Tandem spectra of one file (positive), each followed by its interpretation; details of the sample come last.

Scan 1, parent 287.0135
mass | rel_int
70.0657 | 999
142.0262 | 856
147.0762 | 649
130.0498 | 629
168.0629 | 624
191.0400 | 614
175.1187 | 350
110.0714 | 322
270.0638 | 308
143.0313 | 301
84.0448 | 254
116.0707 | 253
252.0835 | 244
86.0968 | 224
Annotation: By mass alone: 86.0968 C5H12N+, 84.0448 C4H6NO+. Commonly read as 86.0968 (leucine or isoleucine immonium), 84.0448 (glutamate or glutamine fragment), though other structures fit. Retention 15 s.

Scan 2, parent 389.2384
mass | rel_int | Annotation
149.0231 | 999 | C8H5O3+
129.1021 | 723 | C6H13N2O+
86.0968 | 548 | C5H12N+
240.1340 | 243 | C11H18N3O3+ loss of C6H15NO3
84.0812 | 185 | C5H10N+
71.0861 | 108 | C5H11+
371.2281 | 89 | C17H31N4O5+ loss of H2O
215.1384 | 89 | C10H19N2O3+ loss of C7H14N2O3
110.0715 | 85 | C5H8N3+
167.0336 | 82 | C8H7O4+
57.0706 | 71 | C4H9+
84.0448 | 67 | C4H6NO+
276.1667 | 64 | 
131.1178 | 60 | C6H15N2O+
Annotation: [M+H]+ of C17H32N4O6; a weak lead is Lys-Glu-Ile, CCC(C)C(NC(=O)C(CCC(=O)O)NC(=O)C(N)CCCCN)C(=O)O or something close to it. A better scan would help confirm this. Confidence 0.50. Retention 28 s.

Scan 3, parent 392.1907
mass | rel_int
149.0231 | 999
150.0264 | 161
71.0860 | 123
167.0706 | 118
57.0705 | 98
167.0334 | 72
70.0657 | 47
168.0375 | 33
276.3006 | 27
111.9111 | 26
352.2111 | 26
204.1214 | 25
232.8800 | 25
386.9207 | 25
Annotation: By mass alone: 167.0706 C9H11O3+, 71.0860 C5H11+. Retention 43 s.

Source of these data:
Species: Homo sapiens
Instrument: Q Exactive
Study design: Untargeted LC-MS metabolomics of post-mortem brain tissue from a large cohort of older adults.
Sample metadata: material: brain tissue
Study: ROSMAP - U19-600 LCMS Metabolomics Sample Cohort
